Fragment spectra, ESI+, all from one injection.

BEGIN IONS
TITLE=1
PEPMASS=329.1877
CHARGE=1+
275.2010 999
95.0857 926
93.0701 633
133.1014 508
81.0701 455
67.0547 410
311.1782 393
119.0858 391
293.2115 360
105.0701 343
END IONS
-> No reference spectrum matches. Formula: undetermined. Neutral losses: H2O to 311.1782, HCl to 293.2115. Low-mass fragments fit 119.0858 C9H11+, 105.0701 C8H9+, 95.0857 C7H11+, 93.0701 C7H9+, 81.0701 C6H9+, 67.0547 C5H7+. Retention 9.9 min.

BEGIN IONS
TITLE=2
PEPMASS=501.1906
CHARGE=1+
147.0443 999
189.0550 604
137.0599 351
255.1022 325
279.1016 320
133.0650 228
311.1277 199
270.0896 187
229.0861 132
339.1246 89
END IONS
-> Ion formula probably C30H29O7+. Retention 10.0 min.
Fragment ions: 133.0650 = C9H9O+ | 137.0599 = C8H9O2+ | 147.0443 = C9H7O2+ | 189.0550 = C11H9O3+ | 229.0861 = C14H13O3+ | 255.1022 = C16H15O3+ | 270.0896 = C16H14O4+• | 279.1016 = C18H15O3+ | 311.1277 = C19H19O4+ (C11H10O3 lost)

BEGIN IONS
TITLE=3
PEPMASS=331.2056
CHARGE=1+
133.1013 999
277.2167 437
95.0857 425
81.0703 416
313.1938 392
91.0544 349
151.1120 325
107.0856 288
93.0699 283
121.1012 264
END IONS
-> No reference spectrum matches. Formula: undetermined. Low-mass fragments fit 151.1120 C10H15O+, 107.0856 C8H11+, 95.0857 C7H11+, 93.0699 C7H9+, 91.0544 C7H7+, 81.0703 C6H9+. Retention 10.0 min.

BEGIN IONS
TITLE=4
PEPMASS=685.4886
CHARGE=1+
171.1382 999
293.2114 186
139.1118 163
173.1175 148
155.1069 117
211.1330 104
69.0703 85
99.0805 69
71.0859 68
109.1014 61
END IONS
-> Ion formula probably C38H69O10+. Retention 10.0 min.
Fragment ions: 69.0703 = C5H9+ | 71.0859 = C5H11+ | 99.0805 = C6H11O+ | 109.1014 = C8H13+ | 139.1118 = C9H15O+ | 155.1069 = C9H15O2+ | 171.1382 = C10H19O2+ | 173.1175 = C9H17O3+ | 211.1330 = C12H19O3+ | 293.2114 = C18H29O3+

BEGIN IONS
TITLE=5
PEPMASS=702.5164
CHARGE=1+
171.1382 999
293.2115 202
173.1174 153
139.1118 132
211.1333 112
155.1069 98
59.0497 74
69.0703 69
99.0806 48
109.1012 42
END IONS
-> A weak lead: FA 18:2;O3 methyl ester, C19H34O5, [2M+NH4]+. This ion alone may not settle the call. Retention 10.0 min.
Fragment ions: 59.0497 = C3H7O+ | 69.0703 = C5H9+ | 99.0806 = C6H11O+ | 109.1012 = C8H13+ | 139.1118 = C9H15O+ | 155.1069 = C9H15O2+ | 171.1382 = C10H19O2+ | 173.1174 = C9H17O3+ | 211.1333 = C12H19O3+ | 293.2115 = C18H29O3+

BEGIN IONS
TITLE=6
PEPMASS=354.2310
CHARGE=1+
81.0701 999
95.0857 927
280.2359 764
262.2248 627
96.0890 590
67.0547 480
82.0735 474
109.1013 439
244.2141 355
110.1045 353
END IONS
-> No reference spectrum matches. Formula: undetermined. Low-mass fragments fit 109.1013 C8H13+, 95.0857 C7H11+, 81.0701 C6H9+, 67.0547 C5H7+. Retention 10.0 min.

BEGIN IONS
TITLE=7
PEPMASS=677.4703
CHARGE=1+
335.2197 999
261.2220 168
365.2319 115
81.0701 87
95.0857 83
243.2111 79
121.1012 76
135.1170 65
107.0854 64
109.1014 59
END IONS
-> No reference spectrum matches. Formula: undetermined. Low-mass fragments fit 109.1014 C8H13+, 107.0854 C8H11+, 95.0857 C7H11+, 81.0701 C6H9+. Retention 10.0 min.

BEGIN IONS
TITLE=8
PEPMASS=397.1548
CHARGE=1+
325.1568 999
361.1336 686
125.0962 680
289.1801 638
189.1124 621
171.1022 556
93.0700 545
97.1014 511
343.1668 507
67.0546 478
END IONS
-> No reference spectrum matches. Formula: undetermined. Neutral losses: 2 H2O to 361.1336. Low-mass fragments fit 171.1022 C9H15O3+, 125.0962 C8H13O+, 97.1014 C7H13+, 93.0700 C7H9+, 67.0546 C5H7+. Retention 10.0 min.

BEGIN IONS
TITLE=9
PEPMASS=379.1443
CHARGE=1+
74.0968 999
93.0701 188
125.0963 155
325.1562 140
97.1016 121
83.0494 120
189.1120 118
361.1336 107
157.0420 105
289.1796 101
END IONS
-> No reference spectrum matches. Ranked ion formulas (unconfirmed): C17H23N4O4S+ 0.26. Neutral losses: H2O to 361.1336. Low-mass fragments fit 125.0963 C8H13O+, 97.1016 C7H13+, 93.0701 C7H9+, 83.0494 C5H7O+, 74.0968 C4H12N+. Retention 10.1 min.

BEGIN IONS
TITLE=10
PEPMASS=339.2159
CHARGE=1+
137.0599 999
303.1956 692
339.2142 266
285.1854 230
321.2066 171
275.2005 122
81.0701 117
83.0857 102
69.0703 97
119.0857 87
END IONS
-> Ion formula probably C17H32NaO5+. This ion alone may not settle the call. Retention 10.1 min.
Fragment ions: 69.0703 = C5H9+ | 81.0701 = C6H9+ | 83.0857 = C6H11+ | 119.0857 = C9H11+ | 137.0599 = C8H9O2+ | 339.2142 = precursor

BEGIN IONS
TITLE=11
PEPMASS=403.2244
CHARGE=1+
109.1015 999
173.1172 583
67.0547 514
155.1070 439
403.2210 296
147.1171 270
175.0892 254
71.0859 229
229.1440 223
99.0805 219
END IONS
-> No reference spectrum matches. Ranked ion formulas (unconfirmed): C22H31N2O5+ 0.09. Low-mass fragments fit 173.1172 C9H17O3+, 155.1070 C9H15O2+, 147.1171 C11H15+, 109.1015 C8H13+, 99.0805 C6H11O+, 71.0859 C5H11+, 67.0547 C5H7+. Retention 10.1 min.

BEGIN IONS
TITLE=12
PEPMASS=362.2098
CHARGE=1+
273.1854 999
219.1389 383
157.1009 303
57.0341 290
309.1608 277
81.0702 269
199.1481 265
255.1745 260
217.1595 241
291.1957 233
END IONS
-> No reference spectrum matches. Ranked ion formulas (unconfirmed): C17H33NO5P+ 0.39. Low-mass fragments fit 157.1009 C12H13+, 81.0702 C6H9+, 57.0341 C3H5O+. Retention 10.2 min.

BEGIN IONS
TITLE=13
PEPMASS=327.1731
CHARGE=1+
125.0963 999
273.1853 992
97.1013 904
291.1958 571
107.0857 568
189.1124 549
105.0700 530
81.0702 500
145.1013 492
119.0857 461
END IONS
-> Ion formula probably C18H28ClO3+. Retention 10.3 min.
Fragment ions: 81.0702 = C6H9+ | 97.1013 = C7H13+ | 105.0700 = C8H9+ | 107.0857 = C8H11+ | 119.0857 = C9H11+ | 125.0963 = C8H13O+ | 145.1013 = C11H13+ (C7H15ClO3 lost) | 273.1853 = C18H25O2+ (H3ClO lost) | 291.1958 = C18H27O3+ (HCl lost)

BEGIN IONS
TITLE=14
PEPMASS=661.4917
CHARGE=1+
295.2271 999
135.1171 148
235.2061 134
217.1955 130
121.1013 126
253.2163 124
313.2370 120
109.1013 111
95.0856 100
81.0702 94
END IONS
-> Likely formula C18H34O5 ([2M+H]+, ion C36H69O10+). This ion alone may not settle the call. Retention 10.3 min.
Fragment ions: 81.0702 = C6H9+ | 95.0856 = C7H11+ | 109.1013 = C8H13+ | 217.1955 = C16H25+ | 235.2061 = C16H27O+ | 253.2163 = C16H29O2+ | 295.2271 = C18H31O3+ | 313.2370 = C18H33O4+

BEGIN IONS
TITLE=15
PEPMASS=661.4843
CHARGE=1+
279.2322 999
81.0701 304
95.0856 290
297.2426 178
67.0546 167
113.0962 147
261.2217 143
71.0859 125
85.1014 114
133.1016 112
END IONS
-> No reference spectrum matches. Ranked ion formulas (unconfirmed): C43H65O5+ 0.59. The first would be C43H64O5 as [M+H]+. Under C43H65O5+: main product ions: 297.2426 C18H33O3+, 279.2322 C18H31O2+, 261.2217 C18H29O+, 113.0962 C7H13O+, 95.0856 C7H11+, 85.1014 C6H13+, 81.0701 C6H9+, 71.0859 C5H11+, 67.0546 C5H7+. Retention 10.3 min.

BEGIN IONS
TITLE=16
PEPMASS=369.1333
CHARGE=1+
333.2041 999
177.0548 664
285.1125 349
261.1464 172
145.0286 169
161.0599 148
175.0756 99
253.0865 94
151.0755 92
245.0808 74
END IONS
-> Ion formula C21H21O6+; adduct and structure open. Retention 10.4 min.
Fragment ions: 145.0286 = C9H5O2+ | 151.0755 = C9H11O2+ | 161.0599 = C10H9O2+ | 175.0756 = C11H11O2+ (C10H10O4 lost) | 177.0548 = C10H9O3+ (C11H12O3 lost) | 245.0808 = C14H13O4+ (C7H8O2 lost) | 253.0865 = C16H13O3+ (C5H8O3 lost) | 285.1125 = C17H17O4+ (C4H4O2 lost)

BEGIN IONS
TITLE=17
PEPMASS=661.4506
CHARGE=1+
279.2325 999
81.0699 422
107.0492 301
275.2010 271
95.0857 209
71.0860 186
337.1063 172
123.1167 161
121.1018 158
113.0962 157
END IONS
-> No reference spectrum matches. Ranked ion formulas (unconfirmed): C35H65O11+ 0.16. Low-mass fragments fit 123.1167 C9H15+, 113.0962 C7H13O+, 107.0492 C7H7O+, 95.0857 C7H11+, 81.0699 C6H9+, 71.0860 C5H11+. Retention 10.4 min.

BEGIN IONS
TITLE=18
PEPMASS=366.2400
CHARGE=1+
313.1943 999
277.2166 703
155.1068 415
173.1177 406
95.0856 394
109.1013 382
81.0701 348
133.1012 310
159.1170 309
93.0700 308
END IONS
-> Ion formula probably C18H37ClNO4+. Retention 10.6 min.
Fragment ions: 81.0701 = C6H9+ | 93.0700 = C7H9+ | 95.0856 = C7H11+ | 109.1013 = C8H13+ | 155.1068 = C9H15O2+ | 159.1170 = C12H15+ | 173.1177 = C9H17O3+ (C9H20ClNO lost) | 313.1943 = C18H30ClO2+ (2 H2O + NH3 lost)

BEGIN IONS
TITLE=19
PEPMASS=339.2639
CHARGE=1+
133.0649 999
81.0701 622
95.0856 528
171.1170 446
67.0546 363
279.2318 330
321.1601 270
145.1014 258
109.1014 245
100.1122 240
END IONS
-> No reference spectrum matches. Ranked ion formulas (unconfirmed): C19H35N2O3+ 0.48. Low-mass fragments fit 109.1014 C8H13+, 100.1122 C6H14N+, 95.0856 C7H11+, 81.0701 C6H9+, 67.0546 C5H7+. Retention 10.6 min.

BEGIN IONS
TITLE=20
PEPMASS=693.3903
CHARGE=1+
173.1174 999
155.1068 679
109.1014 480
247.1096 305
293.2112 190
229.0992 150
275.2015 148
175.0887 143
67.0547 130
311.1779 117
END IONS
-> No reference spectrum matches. Formula: undetermined. Low-mass fragments fit 173.1174 C9H17O3+, 155.1068 C9H15O2+, 109.1014 C8H13+, 67.0547 C5H7+. Retention 10.6 min.

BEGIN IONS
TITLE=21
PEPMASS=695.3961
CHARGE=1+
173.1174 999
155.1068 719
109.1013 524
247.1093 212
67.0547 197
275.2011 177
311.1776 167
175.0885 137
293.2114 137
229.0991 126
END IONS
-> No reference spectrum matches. Formula: undetermined. Low-mass fragments fit 173.1174 C9H17O3+, 155.1068 C9H15O2+, 109.1013 C8H13+, 67.0547 C5H7+. Retention 10.6 min.

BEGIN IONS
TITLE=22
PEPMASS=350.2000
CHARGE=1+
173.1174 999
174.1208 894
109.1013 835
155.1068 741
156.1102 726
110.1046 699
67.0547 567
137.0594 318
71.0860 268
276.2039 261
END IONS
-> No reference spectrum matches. Formula: undetermined. Low-mass fragments fit 173.1174 C9H17O3+, 155.1068 C9H15O2+, 109.1013 C8H13+, 71.0860 C5H11+, 67.0547 C5H7+. Retention 10.6 min.

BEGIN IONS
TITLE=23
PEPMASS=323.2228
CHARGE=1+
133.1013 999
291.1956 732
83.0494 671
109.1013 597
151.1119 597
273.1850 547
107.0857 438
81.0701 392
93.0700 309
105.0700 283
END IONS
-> A weak lead: FA 18:4;O2 methyl ester, C19H30O4, [M+H]+. Retention 10.6 min.
Fragment ions: 81.0701 = C6H9+ | 83.0494 = C5H7O+ | 93.0700 = C7H9+ | 105.0700 = C8H9+ | 107.0857 = C8H11+ | 109.1013 = C8H13+ | 151.1119 = C10H15O+ (C9H16O3 lost) | 273.1850 = C18H25O2+ (CH6O2 lost) | 291.1956 = C18H27O3+ (CH4O lost)

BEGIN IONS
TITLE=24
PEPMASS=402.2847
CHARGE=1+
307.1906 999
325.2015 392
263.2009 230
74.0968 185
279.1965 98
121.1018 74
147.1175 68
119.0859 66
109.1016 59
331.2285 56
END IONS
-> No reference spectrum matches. Ranked ion formulas (unconfirmed): C21H40NO6+ 0.36. Low-mass fragments fit 147.1175 C11H15+, 119.0859 C9H11+, 109.1016 C8H13+, 74.0968 C4H12N+. Retention 10.6 min.

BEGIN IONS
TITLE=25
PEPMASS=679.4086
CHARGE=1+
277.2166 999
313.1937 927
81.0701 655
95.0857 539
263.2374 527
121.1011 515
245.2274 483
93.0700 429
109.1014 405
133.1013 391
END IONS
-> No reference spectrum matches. Ranked ion formulas (unconfirmed): C36H60N2O8P+ 0.09. Low-mass fragments fit 109.1014 C8H13+, 95.0857 C7H11+, 93.0700 C7H9+, 81.0701 C6H9+. Retention 10.7 min.

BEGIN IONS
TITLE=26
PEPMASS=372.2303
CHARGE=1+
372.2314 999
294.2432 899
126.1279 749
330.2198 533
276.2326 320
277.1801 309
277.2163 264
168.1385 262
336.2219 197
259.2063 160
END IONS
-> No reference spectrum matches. Ranked ion formulas (unconfirmed): C19H35NO4P+ 0.15. Neutral losses: C2H2O to 330.2198. Low-mass fragments fit 168.1385 C10H18NO+, 126.1279 C8H16N+. Retention 10.7 min.

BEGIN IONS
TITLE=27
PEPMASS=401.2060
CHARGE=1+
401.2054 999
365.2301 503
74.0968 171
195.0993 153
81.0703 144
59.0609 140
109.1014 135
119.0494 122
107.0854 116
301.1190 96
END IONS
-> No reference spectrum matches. Formula: undetermined. Neutral losses: HCl to 365.2301. Low-mass fragments fit 109.1014 C8H13+, 107.0854 C8H11+, 81.0703 C6H9+, 74.0968 C4H12N+, 59.0609 C2H7N2+. Retention 10.9 min.

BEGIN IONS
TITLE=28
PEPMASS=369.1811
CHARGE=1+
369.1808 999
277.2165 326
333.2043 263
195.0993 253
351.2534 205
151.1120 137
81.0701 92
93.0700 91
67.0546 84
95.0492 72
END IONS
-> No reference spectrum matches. Formula: undetermined. Neutral losses: HCl to 333.2043. Low-mass fragments fit 151.1120 C10H15O+, 95.0492 C6H7O+, 93.0700 C7H9+, 81.0701 C6H9+, 67.0546 C5H7+. Retention 10.9 min.

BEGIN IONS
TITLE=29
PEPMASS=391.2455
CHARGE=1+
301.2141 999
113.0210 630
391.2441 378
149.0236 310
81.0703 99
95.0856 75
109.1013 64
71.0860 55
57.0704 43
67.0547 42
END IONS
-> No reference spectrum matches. Ranked ion formulas (unconfirmed): C21H36NaO5+ 0.12. Low-mass fragments fit 109.1013 C8H13+, 95.0856 C7H11+, 81.0703 C6H9+, 71.0860 C5H11+. Retention 11.1 min.

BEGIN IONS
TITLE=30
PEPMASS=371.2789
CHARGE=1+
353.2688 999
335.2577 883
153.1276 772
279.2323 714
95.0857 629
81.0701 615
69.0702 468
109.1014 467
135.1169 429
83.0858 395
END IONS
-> A weak lead: MG 18:2;O, C21H38O5, [M+H]+. Retention 11.1 min.
Fragment ions: 69.0702 = C5H9+ | 81.0701 = C6H9+ | 83.0858 = C6H11+ | 95.0857 = C7H11+ | 109.1014 = C8H13+ | 153.1276 = C10H17O+ | 279.2323 = C18H31O2+ (C3H8O3 lost) | 335.2577 = C21H35O3+ (2 H2O lost) | 353.2688 = C21H37O4+ (H2O lost)

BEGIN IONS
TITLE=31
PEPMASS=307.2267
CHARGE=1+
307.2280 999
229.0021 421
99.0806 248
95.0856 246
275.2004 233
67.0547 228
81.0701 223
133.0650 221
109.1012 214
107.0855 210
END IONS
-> Ion formula C19H31O3+; adduct and structure open. Retention 11.2 min.
Fragment ions: 67.0547 = C5H7+ | 81.0701 = C6H9+ | 95.0856 = C7H11+ | 99.0806 = C6H11O+ | 107.0855 = C8H11+ | 109.1012 = C8H13+ (C11H18O3 lost) | 133.0650 = C9H9O+ (C10H22O2 lost) | 275.2004 = C18H27O2+ (CH4O lost) | 307.2280 = precursor

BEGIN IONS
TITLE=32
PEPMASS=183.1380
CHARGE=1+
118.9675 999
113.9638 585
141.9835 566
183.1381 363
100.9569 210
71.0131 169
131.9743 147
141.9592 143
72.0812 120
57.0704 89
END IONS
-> Ion formula C11H19O2+; adduct and structure open. Much of the strong signal is not assigned to this ion. Retention 11.4 min.

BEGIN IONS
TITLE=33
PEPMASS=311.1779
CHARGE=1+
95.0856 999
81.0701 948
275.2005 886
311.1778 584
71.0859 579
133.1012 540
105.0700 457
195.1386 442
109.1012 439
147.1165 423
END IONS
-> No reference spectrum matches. Ranked ion formulas (unconfirmed): C18H28ClO2+ 0.09. Neutral losses: HCl to 275.2005. Low-mass fragments fit 147.1165 C11H15+, 109.1012 C8H13+, 105.0700 C8H9+, 95.0856 C7H11+, 81.0701 C6H9+, 71.0859 C5H11+. Retention 11.4 min.

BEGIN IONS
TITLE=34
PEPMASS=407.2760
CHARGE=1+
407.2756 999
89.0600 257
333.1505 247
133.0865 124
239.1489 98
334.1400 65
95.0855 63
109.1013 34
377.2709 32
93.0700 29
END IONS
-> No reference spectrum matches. Formula: undetermined. Low-mass fragments fit 109.1013 C8H13+, 95.0855 C7H11+, 93.0700 C7H9+, 89.0600 C4H9O2+. Retention 11.4 min.

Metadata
Mass spectrometer: Q Exactive
Extract: methanol-water 1:1
Method: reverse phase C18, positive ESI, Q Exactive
Material: Pickles
Project: Burger ingredients common human diet
